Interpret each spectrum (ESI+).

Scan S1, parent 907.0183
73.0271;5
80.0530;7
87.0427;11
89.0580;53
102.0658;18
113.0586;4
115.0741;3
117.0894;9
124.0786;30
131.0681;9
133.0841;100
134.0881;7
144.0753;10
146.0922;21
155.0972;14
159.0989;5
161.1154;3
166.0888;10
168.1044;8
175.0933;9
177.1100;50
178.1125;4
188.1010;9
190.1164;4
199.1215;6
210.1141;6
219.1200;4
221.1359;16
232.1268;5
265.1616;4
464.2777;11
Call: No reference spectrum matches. Formula: undetermined. Fragments with one fitting formula: 146.0922 C5H12N3O2+, 102.0658 C3H8N3O+. Retention time: 5.0 min.

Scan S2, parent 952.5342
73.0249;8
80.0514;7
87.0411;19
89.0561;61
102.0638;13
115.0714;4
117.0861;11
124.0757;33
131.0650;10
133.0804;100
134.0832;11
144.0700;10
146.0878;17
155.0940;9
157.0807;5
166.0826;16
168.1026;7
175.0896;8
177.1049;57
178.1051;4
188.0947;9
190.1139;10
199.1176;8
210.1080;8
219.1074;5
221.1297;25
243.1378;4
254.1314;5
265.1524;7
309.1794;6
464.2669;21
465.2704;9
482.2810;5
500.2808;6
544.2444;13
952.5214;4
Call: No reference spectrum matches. Formula: undetermined. Fragments with one fitting formula: 168.1026 C9H14NO2+, 124.0757 C7H10NO+. Retention time: 5.0 min.

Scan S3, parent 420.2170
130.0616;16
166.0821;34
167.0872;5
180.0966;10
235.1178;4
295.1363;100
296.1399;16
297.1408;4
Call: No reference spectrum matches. Ranked ion formulas (unconfirmed): C18H34N3O6S+ (score 0.09, explains 80%). Retention time: 5.0 min.

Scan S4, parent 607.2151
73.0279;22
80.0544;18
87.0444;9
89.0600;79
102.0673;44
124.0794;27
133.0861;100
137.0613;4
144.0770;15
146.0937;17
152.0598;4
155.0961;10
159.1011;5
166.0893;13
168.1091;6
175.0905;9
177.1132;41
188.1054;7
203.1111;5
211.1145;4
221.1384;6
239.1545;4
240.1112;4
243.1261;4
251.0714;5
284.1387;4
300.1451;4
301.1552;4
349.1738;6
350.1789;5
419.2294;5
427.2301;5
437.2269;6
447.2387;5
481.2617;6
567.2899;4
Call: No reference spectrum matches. Formula: undetermined. Fragments with one fitting formula: 144.0770 C5H10N3O2+, 133.0861 C6H13O3+, 89.0600 C4H9O2+, 87.0444 C4H7O2+, 73.0279 C3H5O2+. Retention time: 5.1 min.

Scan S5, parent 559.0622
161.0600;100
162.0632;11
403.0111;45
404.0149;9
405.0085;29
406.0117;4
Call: C22H19Cl2F6N2O4+; most likely C22H18Cl2F6N2O4 as [M+H]+. No structure assigned. Likely class: Benzene and substituted derivatives. Estimated probability 0.70. Retention time: 6.2 min.

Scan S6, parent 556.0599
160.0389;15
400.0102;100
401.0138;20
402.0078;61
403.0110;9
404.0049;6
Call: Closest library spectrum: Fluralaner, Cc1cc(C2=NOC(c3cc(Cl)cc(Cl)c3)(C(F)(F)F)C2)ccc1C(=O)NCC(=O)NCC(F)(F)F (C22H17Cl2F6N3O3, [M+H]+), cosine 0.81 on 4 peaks; too weak to name it. Formula: undetermined. Retention time: 6.7 min.

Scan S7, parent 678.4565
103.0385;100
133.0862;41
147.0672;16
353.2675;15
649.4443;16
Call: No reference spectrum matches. Formula: undetermined. Fragments with one fitting formula: 133.0862 C6H13O3+, 103.0385 C4H7O3+. Retention time: 7.9 min.

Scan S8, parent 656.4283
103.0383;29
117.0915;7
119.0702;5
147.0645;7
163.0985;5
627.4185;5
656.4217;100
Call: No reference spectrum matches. Formula: undetermined. Fragments with one fitting formula: 119.0702 C5H11O3+, 117.0915 C6H13O2+, 103.0383 C4H7O3+. Retention time: 7.9 min.

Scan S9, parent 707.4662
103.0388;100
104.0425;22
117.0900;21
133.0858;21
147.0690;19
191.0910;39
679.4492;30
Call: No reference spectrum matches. Formula: undetermined. Fragments with one fitting formula: 133.0858 C6H13O3+, 103.0388 C4H7O3+. Retention time: 8.1 min.

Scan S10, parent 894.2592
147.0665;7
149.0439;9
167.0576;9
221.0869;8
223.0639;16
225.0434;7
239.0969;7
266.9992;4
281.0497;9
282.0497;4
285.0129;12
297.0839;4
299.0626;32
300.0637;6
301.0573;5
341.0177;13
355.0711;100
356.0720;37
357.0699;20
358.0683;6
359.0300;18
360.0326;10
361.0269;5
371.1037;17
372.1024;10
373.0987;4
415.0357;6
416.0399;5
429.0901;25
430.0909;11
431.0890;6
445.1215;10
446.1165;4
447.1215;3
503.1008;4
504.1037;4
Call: Reads as siloxane background ion. Estimated probability 0.95. Retention time: 10.4 min.

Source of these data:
Species: Acinonyx jubatus
Instrument: maXis
Preparation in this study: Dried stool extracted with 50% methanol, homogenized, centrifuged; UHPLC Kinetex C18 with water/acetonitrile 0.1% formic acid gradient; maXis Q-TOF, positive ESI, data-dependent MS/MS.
Treatment: Special Beef diet
Health: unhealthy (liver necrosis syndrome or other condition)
Material: feces
Title: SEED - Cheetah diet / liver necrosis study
Tags: cheetah, liver, diet, food, fecal
